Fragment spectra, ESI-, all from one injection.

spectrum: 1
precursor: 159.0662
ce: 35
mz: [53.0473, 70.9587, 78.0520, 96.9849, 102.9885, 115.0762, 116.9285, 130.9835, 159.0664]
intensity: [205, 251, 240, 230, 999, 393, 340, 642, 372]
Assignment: Ion formula C7H11O4-; adduct and structure open. Much of the strong signal is not assigned to this ion. tR 7.6 min.

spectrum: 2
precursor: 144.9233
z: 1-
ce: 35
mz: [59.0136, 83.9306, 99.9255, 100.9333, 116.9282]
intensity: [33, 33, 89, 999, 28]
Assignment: Reads as inorganic or metal-containing ion. Estimated probability 0.80. tR 7.7 min.

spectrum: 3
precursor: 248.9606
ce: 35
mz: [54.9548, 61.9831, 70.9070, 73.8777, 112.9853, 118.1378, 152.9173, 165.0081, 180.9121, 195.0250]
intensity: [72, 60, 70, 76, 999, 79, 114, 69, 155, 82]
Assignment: Reads as inorganic or metal-containing ion. A better scan would help confirm this. Estimated probability 0.78. tR 7.6 min.

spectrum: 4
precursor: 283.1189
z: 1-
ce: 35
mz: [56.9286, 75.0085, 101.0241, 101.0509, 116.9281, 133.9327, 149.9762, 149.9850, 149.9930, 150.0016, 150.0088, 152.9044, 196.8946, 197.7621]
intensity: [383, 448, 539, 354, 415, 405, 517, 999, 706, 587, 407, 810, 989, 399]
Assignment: Tentative composition C14H19O6-. A better scan would help confirm this. Much of the strong signal is not assigned to this ion. tR 7.7 min.

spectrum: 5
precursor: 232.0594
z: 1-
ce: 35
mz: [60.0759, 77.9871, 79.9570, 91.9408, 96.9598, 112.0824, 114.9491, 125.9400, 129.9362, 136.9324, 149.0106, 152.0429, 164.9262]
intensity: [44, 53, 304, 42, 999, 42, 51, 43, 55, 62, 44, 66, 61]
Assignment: Reads as inorganic or metal-containing ion. Estimated probability 0.80. tR 7.7 min.

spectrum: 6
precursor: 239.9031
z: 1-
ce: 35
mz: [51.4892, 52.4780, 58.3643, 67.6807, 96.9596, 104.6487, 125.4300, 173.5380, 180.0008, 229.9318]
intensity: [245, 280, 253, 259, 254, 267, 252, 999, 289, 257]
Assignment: Reads as inorganic or metal-containing ion. A better scan would help confirm this. Estimated probability 0.78. tR 7.5 min.

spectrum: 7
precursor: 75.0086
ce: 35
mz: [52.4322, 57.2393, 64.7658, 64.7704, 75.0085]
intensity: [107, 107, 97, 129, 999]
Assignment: Ion formula C2H3O3-; adduct and structure open. A better scan would help confirm this. tR 7.7 min.

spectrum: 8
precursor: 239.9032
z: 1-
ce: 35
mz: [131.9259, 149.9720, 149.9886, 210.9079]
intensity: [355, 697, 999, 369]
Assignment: Tentative composition C6HCl3NO3-. A better scan would help confirm this. Much of the strong signal is not assigned to this ion. tR 7.6 min.

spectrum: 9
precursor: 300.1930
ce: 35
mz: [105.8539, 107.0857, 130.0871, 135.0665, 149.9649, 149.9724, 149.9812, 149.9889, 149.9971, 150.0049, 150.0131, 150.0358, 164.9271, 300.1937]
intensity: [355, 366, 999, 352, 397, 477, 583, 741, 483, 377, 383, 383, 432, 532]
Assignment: Ion formula C14H26N3O4-; adduct and structure open. A better scan would help confirm this. Much of the strong signal is not assigned to this ion. tR 7.6 min.

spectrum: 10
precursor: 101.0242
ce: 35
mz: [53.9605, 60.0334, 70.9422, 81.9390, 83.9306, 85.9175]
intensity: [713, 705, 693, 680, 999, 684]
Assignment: Tentative composition C4H5O3-. Possibly formed in the source. Much of the strong signal is not assigned to this ion. The spectrum may be mixed. tR 7.5 min.

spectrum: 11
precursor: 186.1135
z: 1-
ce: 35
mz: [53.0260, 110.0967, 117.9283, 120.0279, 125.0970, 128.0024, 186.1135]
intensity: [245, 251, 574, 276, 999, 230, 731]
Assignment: Tentative composition C9H16NO3-. tR 7.5 min.

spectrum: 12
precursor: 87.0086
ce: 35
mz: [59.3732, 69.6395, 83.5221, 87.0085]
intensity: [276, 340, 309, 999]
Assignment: Tentative composition C3H3O3-. A better scan would help confirm this. tR 7.7 min.

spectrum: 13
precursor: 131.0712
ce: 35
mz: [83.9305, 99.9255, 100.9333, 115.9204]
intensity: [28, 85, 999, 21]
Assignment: Reads as inorganic or metal-containing ion. Estimated probability 0.80. The spectrum may be mixed. tR 7.6 min.

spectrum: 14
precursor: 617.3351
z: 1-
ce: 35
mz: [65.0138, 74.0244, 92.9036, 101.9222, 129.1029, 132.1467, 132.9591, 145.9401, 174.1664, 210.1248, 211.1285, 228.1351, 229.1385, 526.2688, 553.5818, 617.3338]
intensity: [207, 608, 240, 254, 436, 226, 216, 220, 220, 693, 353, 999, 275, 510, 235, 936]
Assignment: C26H46N7O10-; most likely C26H47N7O10 as [M-H]-. No structure assigned. What was isolated is the M+1 isotope of that ion. Estimated probability 0.92. tR 7.7 min.

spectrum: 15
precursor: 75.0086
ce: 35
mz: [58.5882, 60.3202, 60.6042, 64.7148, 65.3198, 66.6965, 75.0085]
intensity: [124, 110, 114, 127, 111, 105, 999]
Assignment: Ion formula C2H3O3-; adduct and structure open. A better scan would help confirm this. tR 7.5 min.

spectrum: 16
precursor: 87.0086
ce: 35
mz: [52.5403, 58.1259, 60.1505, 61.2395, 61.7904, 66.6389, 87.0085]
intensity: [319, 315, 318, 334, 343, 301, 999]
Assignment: Tentative composition C3H3O3-. A better scan would help confirm this. Much of the strong signal is not assigned to this ion. tR 7.6 min.

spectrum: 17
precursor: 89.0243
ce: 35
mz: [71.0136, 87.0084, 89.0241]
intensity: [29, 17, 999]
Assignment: C3H5O3-; most likely C3H6O3 as [M-H]-. No structure assigned. Estimated probability 0.97. tR 7.6 min.
Annotated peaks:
m/z 71.0136 C3H3O2-
m/z 89.0241 C3H5O3- precursor
Structure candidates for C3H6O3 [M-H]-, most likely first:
49% Lactic acid, CC(O)C(=O)O
8% Dihydroxyacetone, O=C(CO)CO
43% none of these

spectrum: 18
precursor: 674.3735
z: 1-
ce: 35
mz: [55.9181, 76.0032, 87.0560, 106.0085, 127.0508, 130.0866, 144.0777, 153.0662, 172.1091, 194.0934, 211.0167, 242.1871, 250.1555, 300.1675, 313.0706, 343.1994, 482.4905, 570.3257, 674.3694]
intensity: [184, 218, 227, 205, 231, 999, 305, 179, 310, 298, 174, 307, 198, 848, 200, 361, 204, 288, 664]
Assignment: C29H52N7O11-; most likely C29H53N7O11 as [M-H]-. No structure assigned. A better scan would help confirm this. Estimated probability 0.90. tR 7.7 min.
Annotated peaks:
m/z 76.0032 CH2NO3-
m/z 87.0560 C3H7N2O-
m/z 127.0508 C5H7N2O2-
m/z 130.0866 C6H12NO2-
m/z 144.0777 C5H10N3O2-
m/z 153.0662 C7H9N2O2-
m/z 172.1091 C7H14N3O2-
m/z 194.0934 C9H12N3O2-
m/z 242.1871 C12H24N3O2-
m/z 250.1555 C13H20N3O2-
m/z 300.1675 C12H22N5O4-
m/z 313.0706 C17H13O6-
m/z 343.1994 C17H29NO6-•
m/z 674.3694 C29H52N7O11- precursor

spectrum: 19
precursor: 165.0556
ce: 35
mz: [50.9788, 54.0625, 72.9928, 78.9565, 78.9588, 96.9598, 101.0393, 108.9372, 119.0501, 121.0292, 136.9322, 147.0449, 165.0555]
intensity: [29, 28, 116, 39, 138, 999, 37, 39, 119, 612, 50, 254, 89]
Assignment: Ion formula C9H9O3-; adduct and structure open. Much of the strong signal is not assigned to this ion. The spectrum may be mixed. tR 7.6 min.

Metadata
Sample origin: Homo sapiens
Instrument: Thermo Fusion Tribrid Orbitrap
Material: colon biopsy
Clinical group: non-IBD control
Treatment: none (non-IBD control)
This injection: factor: Control; chromatography: Reversed phase; ACQUITY UPLC CSH C18 (100 x 1 mm, 1.7 um); sample source: Biopsy
Dataset: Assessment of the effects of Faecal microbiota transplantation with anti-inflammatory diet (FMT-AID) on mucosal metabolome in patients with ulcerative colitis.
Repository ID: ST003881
